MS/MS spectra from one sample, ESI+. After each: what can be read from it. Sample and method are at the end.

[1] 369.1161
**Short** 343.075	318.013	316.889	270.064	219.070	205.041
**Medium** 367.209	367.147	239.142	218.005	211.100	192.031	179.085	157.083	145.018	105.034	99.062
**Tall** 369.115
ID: Composition C15H22NaO9+; not identified further. Another ion of the same compound would help confirm this. tR 115 s.

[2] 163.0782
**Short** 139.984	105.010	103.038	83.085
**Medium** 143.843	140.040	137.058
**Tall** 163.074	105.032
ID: Small ions: 83.085 C6H11+. Formula: undetermined. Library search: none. tR 120 s.

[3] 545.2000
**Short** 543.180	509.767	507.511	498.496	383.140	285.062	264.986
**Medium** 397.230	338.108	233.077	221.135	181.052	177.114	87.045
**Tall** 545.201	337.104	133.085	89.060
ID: Tentative composition C26H34NaO11+. Another ion of the same compound would help confirm this. Estimated probability 0.56. tR 163 s.
Peak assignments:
89.060 = C4H9O2+
133.085 = C6H13O3+
233.077 = C11H14NaO4+
337.104 = C18H18NaO5+
545.201 = precursor

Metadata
Organism: Homo sapiens
Acquired on: maXis
Sample metadata: material: feces
Dataset: Danone fermentation study
Accession: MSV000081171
